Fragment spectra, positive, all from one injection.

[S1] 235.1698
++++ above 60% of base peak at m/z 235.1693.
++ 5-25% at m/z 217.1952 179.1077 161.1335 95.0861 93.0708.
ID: C15H23O2+; most likely C15H22O2 as [M+H]+. No structure assigned. Estimated probability 0.73. Observed at 17.1 min.
Assigned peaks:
  93.0708: C7H9+ loss of C8H14O2
  95.0861: C7H11+ loss of C8H12O2
  161.1335: C12H17+ loss of C3H6O2
  179.1077: C11H15O2+ loss of C4H8
  235.1693: C15H23O2+ precursor
Ranked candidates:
  (3-methyl-3-tricyclo[6.2.1.02,7]undec-9-enyl) propanoate, CCC(=O)OC1(C)CCCC2C3C=CC(C3)C21 as [M+H]+ 0.06
  Mitchellene E, CC1CCC(C(C)C(=O)O)C2C=C(CO)CCC12 as [M+H-H2O]+ 0.04
  none of these 0.90

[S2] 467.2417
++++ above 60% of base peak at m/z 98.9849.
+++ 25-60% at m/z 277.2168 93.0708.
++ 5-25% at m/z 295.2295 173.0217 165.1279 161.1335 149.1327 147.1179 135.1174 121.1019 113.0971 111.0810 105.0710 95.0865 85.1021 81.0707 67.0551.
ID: Candidate ion formulas, none certain: C21H40O9P+ 0.53; C26H36NaO6+ 0.12. The first would be C21H39O9P as [M+H]+. Under C21H40O9P+: assigned ions: 295.2295 C18H31O3+, 277.2168 C18H29O2+, 173.0217 C3H10O6P+, 165.1279 C11H17O+, 161.1335 C12H17+, 149.1327 C11H17+, 147.1179 C11H15+, 135.1174 C10H15+, 121.1019 C9H13+, 113.0971 C7H13O+, 111.0810 C7H11O+, 105.0710 C8H9+, 98.9849 H4O4P+, 95.0865 C7H11+, 93.0708 C7H9+, 85.1021 C6H13+, 81.0707 C6H9+, 67.0551 C5H7+. Observed at 17.2 min.

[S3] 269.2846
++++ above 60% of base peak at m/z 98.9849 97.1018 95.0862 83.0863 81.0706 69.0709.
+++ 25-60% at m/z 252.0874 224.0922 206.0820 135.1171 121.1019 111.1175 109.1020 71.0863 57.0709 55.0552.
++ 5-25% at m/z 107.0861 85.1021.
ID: C18H37O+; most likely C18H36O as [M+H]+. No structure assigned. Estimated probability 0.89. Observed at 17.3 min.
Assigned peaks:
  55.0552: C4H7+
  57.0709: C4H9+
  69.0709: C5H9+
  71.0863: C5H11+ loss of C13H26O
  81.0706: C6H9+ loss of C12H28O
  83.0863: C6H11+ loss of C12H26O
  85.1021: C6H13+ loss of C12H24O
  95.0862: C7H11+ loss of C11H26O
  97.1018: C7H13+ loss of C11H24O
  109.1020: C8H13+ loss of C10H24O
  111.1175: C8H15+ loss of C10H22O

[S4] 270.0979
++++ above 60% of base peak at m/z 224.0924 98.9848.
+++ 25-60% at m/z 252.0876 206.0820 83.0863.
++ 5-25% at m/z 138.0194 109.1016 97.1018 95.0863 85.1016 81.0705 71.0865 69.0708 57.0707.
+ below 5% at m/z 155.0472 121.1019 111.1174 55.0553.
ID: C12H16NO6+; most likely C12H15NO6 as [M+H]+. No structure assigned. Estimated probability 0.90. Observed at 17.4 min.
Assigned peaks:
  55.0553: C4H7+
  57.0707: C4H9+
  69.0708: C5H9+
  71.0865: C5H11+ loss of C7H5NO6
  81.0705: C6H9+ loss of C6H7NO6
  83.0863: C6H11+ loss of C6H5NO6
  85.1016: C6H13+ loss of C6H3NO6
  95.0863: C7H11+ loss of C5H5NO6
  97.1018: C7H13+ loss of C5H3NO6
  109.1016: C8H13+ loss of C4H3NO6
  121.1019: C9H13+ loss of C3H3NO6
  138.0194: C6H4NO3+ loss of C6H12O3
  206.0820: C11H12NO3+ loss of CH2O2 + H2O
  224.0924: C11H14NO4+ loss of CH2O2
  252.0876: C12H14NO5+ loss of H2O

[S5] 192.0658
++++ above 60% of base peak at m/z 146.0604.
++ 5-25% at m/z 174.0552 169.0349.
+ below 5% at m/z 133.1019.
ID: Tentatively (2-oxo-2,3-dihydro-1H-indol-3-yl)acetic acid, O=C(O)CC1C(O)=Nc2ccccc21 or a related isomer (C10H9NO3, [M+H]+). Class: Indoles and derivatives. Estimated probability 0.66. Observed at 18.2 min.
Assigned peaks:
  146.0604: C9H8NO+ loss of CH2O2
  174.0552: C10H8NO2+ loss of H2O
Ranked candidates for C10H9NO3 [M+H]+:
  (2-oxo-2,3-dihydro-1H-indol-3-yl)acetic acid, O=C(O)CC1C(O)=Nc2ccccc21 0.38
  4-hydroxy-1,2-dihydroquinoline-2-carboxylic acid, O=C(O)C1C=C(O)c2ccccc2N1 0.03
  none of these 0.59

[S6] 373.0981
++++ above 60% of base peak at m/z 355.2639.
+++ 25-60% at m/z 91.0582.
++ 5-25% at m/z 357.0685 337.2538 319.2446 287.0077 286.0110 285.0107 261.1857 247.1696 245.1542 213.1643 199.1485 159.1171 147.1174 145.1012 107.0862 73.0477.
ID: Small ions: 159.1171 C12H15+, 147.1174 C11H15+, 145.1012 C11H13+, 107.0862 C8H11+. Observed at 18.3 min.

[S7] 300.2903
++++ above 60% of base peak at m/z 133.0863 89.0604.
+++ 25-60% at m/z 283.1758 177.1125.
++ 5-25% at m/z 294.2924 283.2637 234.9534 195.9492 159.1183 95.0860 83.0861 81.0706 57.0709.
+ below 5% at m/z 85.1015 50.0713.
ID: The ion is C18H38NO2+. Much of the strong signal is not assigned to this ion. Observed at 19.1 min.

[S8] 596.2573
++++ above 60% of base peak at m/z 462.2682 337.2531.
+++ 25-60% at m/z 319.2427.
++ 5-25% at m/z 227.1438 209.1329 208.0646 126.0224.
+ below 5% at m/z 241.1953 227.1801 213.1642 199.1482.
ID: Tentatively 3-Sulfocholyltaurine, CC(CCC(=O)NCCS(=O)(=O)O)C1CCC2C3C(O)CC4CC(OS(=O)(=O)O)CCC4(C)C3CC(O)C12C or a related isomer (C26H45NO10S2, [M+H]+). Class: Steroids and steroid derivatives. Estimated probability 0.52. Observed at 19.8 min.
Assigned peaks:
  126.0224: C2H8NO3S+
  199.1482: C15H19+
  208.0646: C7H14NO4S+
  209.1329: C16H17+
  213.1642: C16H21+
  227.1438: C16H19O+
  227.1801: C17H23+
  241.1953: C18H25+
  319.2427: C24H31+
  337.2531: C24H33O+
Ranked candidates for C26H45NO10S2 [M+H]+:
  3-Sulfocholyltaurine, CC(CCC(=O)NCCS(=O)(=O)O)C1CCC2C3C(O)CC4CC(OS(=O)(=O)O)CCC4(C)C3CC(O)C12C 0.40
  CC(CCC(=O)NCCS(=O)(=O)O)C1CCC2C3C(OS(=O)(=O)O)CC4CC(O)CCC4(C)C3CC(O)C12C 0.13
  CC(CCC(=O)NCCS(=O)(=O)O)C1CCC2C3C(OS(=O)(=O)O)C(O)C4CC(O)CCC4(C)C3CCC12C 0.06
  none of these 0.41

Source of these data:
Source: Mus musculus
Mass spectrometer: Q-Exactive
Study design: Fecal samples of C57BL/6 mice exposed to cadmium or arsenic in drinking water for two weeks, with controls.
Material: feces
Method: nanoLC Q-Exactive positive DDA
Strain: C57BL/6
Medium: drinking water
Time: 2 weeks exposure
Dataset: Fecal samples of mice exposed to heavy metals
